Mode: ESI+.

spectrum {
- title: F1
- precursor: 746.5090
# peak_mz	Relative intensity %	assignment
746.5086	55.18	C41H74NNaO7P+ precursor
744.8471	20.25
744.8027	10.89
744.5555	16.97
743.5074	11.14
704.4778	13.93
703.4631	17.97	C39H69NaO7P+
613.4780	15.70
609.5236	11.65	C39H70NaO3+
602.5175	16.46
601.5155	11.65
390.2769	16.97
361.2689	24.80
279.2657	11.90
204.9984	10.89
184.0734	100.00
164.0070	16.97	C2H8NNaO4P+
133.1052	17.21
}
Best ion formula, uncertain: C41H74NNaO7P+. Another ion of the same compound would help confirm this. Eluted at 855 s.

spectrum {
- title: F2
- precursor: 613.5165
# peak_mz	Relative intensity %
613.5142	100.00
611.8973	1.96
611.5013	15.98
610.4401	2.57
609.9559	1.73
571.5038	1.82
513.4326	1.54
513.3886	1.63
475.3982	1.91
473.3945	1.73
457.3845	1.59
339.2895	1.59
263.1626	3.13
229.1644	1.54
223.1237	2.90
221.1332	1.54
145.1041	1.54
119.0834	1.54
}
Best ion formula, uncertain: C40H69O4+. A better scan would help confirm this. Eluted at 869 s.

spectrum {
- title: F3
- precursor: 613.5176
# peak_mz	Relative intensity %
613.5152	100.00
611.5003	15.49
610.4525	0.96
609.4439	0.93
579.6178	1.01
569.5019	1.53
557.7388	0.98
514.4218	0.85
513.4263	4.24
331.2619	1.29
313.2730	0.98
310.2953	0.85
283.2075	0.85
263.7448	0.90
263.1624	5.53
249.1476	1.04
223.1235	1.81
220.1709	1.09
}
Best ion formula, uncertain: C40H69O4+. Eluted at 871 s.

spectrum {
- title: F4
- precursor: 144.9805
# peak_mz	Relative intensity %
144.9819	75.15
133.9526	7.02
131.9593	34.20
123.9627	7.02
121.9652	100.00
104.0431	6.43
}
Reads as inorganic or metal-containing ion. A better scan would help confirm this. Eluted at 857 s.

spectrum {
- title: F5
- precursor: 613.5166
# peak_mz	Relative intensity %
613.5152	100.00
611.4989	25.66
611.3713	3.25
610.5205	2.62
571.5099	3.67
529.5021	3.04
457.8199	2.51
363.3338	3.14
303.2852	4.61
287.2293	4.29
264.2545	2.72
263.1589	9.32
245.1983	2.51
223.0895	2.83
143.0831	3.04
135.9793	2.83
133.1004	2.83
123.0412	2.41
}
Best ion formula, uncertain: C40H69O4+. A better scan would help confirm this. Eluted at 864 s.

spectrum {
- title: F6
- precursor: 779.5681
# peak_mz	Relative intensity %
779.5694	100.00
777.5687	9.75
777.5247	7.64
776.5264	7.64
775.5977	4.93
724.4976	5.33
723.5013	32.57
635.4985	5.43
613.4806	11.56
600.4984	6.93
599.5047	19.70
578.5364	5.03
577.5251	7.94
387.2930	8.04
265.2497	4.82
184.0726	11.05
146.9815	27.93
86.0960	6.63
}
Losses from the precursor: C4H8 to 723.5013, C6H12O6 to 599.5047. Low-mass fragments fit 86.0960 C5H12N+. Eluted at 855 s.

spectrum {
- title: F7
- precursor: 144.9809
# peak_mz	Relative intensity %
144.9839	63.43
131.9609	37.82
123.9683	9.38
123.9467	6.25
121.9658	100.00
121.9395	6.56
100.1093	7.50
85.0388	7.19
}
Reads as inorganic or metal-containing ion. A better scan would help confirm this. Eluted at 855 s.

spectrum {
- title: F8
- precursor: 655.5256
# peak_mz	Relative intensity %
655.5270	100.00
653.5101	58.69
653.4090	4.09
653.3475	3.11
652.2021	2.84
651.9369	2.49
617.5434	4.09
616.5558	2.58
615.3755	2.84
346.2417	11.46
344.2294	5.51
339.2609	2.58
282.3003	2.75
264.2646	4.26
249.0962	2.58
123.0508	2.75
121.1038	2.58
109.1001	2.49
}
Best ion formula, uncertain: C40H72NaO5+. A better scan would help confirm this. Eluted at 868 s.

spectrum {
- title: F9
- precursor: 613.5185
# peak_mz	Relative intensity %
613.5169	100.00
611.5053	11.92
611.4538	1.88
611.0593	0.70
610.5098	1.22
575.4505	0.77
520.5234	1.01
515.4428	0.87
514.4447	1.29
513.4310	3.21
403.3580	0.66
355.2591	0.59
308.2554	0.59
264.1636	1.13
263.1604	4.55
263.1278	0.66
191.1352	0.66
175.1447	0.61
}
Best ion formula, uncertain: C40H69O4+. A better scan would help confirm this. Eluted at 872 s.

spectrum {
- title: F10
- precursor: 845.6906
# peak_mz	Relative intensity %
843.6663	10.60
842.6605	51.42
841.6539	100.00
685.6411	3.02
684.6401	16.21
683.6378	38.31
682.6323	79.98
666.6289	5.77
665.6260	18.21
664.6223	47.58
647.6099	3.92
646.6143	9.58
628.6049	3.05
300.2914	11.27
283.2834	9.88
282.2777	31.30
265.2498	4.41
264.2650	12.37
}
Best ion formula, uncertain: C48H94NO10+. What was isolated is the M+1 isotope of that ion. Eluted at 862 s.

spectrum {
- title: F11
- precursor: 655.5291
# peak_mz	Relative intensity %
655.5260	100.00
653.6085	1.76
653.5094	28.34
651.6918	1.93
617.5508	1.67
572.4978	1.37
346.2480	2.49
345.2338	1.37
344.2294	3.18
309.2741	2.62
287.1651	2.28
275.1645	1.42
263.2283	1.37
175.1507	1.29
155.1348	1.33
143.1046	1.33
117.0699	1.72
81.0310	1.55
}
Best ion formula, uncertain: C40H72NaO5+. A better scan would help confirm this. Eluted at 871 s.

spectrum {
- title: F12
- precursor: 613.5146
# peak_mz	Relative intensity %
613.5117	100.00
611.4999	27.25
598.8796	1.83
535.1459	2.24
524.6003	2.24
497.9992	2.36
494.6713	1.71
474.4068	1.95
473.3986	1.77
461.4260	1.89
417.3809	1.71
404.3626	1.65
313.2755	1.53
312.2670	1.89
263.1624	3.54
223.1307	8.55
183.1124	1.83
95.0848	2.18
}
Best ion formula, uncertain: C40H69O4+. A better scan would help confirm this. Eluted at 863 s.

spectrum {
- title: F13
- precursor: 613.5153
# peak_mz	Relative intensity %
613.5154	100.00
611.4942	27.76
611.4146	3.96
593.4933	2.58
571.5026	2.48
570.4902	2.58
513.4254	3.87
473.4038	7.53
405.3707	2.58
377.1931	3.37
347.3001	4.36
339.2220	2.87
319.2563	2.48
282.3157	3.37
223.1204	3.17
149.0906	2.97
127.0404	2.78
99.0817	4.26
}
Best ion formula, uncertain: C40H69O4+. A better scan would help confirm this. Eluted at 866 s.

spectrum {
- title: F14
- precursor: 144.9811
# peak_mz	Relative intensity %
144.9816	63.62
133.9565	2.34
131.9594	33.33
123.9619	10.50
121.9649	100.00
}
Reads as inorganic or metal-containing ion. Eluted at 874 s.

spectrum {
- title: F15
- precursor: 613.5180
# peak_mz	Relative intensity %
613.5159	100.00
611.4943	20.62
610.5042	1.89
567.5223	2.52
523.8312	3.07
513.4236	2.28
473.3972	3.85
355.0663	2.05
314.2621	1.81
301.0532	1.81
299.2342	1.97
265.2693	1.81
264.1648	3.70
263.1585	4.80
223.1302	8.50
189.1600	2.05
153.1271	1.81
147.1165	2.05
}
Best ion formula, uncertain: C40H69O4+. A better scan would help confirm this. Eluted at 861 s.

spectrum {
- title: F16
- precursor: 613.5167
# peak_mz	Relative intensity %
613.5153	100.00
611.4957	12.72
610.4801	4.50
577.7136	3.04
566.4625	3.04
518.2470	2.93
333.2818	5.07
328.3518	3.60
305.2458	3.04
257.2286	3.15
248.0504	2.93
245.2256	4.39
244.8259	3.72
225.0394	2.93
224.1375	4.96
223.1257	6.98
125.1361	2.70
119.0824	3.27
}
Best ion formula, uncertain: C40H69O4+. A better scan would help confirm this. Eluted at 862 s.

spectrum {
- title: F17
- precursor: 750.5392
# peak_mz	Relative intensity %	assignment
750.5345	85.25	C43H77NO7P+ precursor
748.6132	16.52
747.6058	38.40
747.5171	30.35
733.5150	18.30	C43H74O7P+
618.5292	18.75
609.5199	20.53
391.3019	24.55
390.2794	19.20
387.2904	18.30
361.2768	75.88
340.2923	16.97
292.2981	43.31	C20H38N+
241.1964	21.88
184.0717	100.00	C5H15NO4P+
101.0689	22.33
91.0556	16.97
81.0650	16.08
}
The ion is C43H77NO7P+. Likely class: Glycerophospholipids. A better scan would help confirm this. Eluted at 863 s.

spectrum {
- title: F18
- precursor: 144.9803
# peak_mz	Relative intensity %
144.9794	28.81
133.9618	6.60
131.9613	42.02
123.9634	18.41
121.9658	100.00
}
Reads as inorganic or metal-containing ion. A better scan would help confirm this. Eluted at 858 s.

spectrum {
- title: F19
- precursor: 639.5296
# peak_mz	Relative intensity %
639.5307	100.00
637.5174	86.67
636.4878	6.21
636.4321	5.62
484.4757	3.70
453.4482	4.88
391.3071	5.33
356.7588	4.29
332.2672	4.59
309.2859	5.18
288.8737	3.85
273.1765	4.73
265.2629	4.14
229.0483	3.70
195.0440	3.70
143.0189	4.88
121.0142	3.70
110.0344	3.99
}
Best ion formula, uncertain: C40H72NaO4+. Another ion of the same compound would help confirm this. Eluted at 869 s.

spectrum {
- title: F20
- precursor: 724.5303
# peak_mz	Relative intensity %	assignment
724.5292	76.12	C41H75NO7P+ precursor
721.5962	20.98
668.5982	12.35
666.4780	22.63	C38H69NO6P+
584.5059	12.35
583.5146	20.17
571.5190	16.46	C35H72O3P+
375.2422	18.52
365.2655	14.40
364.2621	35.79
362.2755	34.99
361.2717	100.00	C23H37O3+
227.1923	13.57
185.0877	15.64
184.0729	18.52	C5H15NO4P+
131.0844	11.93	C10H11+
123.1196	11.93
121.1038	13.17
}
Best ion formula, uncertain: C41H75NO7P+. Eluted at 853 s.

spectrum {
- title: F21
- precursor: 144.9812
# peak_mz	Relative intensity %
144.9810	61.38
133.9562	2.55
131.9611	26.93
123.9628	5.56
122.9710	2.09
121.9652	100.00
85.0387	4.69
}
Reads as inorganic or metal-containing ion. Eluted at 876 s.

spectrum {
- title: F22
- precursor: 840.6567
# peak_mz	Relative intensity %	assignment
840.6533	100.00	C48H90NO10+ precursor
838.6529	1.25
837.6539	1.30
836.6226	0.78
683.6359	4.48	C46H83O3+
682.6365	18.27	C42H84NO5+
665.6353	2.66	C43H85O4+
664.6209	8.88	C42H82NO4+
646.6145	1.97	C42H80NO3+
628.6051	0.76	C42H78NO2+
531.3417	0.85
300.2905	1.59	C18H38NO2+
282.2776	7.28	C18H36NO+
271.2805	0.79
270.2780	0.78	C17H36NO+
265.2466	0.95
264.2681	2.38	C18H34N+
184.0717	1.76
}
Tentatively the lipid HexCer 42:3;O4 (C48H89NO10, [M+H]+). A better scan would help confirm this. Eluted at 860 s.

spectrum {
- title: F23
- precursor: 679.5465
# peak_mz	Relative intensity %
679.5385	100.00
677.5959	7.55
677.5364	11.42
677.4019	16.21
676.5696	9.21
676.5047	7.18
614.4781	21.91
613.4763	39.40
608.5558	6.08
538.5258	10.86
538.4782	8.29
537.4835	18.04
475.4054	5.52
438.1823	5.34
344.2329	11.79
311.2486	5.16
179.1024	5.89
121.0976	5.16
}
Losses from the precursor: C2H8NO4P to 538.5258. Eluted at 850 s.

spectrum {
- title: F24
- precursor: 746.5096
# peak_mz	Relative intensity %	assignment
746.5109	100.00	C41H74NNaO7P+ precursor
744.8420	43.41
744.5509	19.02
743.8696	16.59
704.4777	14.15
703.4782	12.68
609.5064	13.42
605.5026	15.61
602.5172	20.00
601.5056	14.39
506.3535	10.24
390.2693	10.49	C18H42NNaO4P+
361.2720	25.37
184.0721	90.72
164.0067	14.88	C2H8NNaO4P+
120.9671	18.77	C2H2O4P+
119.0847	18.30	C9H11+
101.0707	12.68
}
Best ion formula, uncertain: C41H74NNaO7P+. Another ion of the same compound would help confirm this. Eluted at 854 s.

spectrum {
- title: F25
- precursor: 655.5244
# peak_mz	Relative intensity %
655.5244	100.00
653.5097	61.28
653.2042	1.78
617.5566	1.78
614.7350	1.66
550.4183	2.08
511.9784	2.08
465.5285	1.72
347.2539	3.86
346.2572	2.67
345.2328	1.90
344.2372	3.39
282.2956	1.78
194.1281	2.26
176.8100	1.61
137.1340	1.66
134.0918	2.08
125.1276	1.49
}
Best ion formula, uncertain: C40H72NaO5+. A better scan would help confirm this. Eluted at 866 s.

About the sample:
Sample origin: Mus musculus
MS platform: maXis
Preparation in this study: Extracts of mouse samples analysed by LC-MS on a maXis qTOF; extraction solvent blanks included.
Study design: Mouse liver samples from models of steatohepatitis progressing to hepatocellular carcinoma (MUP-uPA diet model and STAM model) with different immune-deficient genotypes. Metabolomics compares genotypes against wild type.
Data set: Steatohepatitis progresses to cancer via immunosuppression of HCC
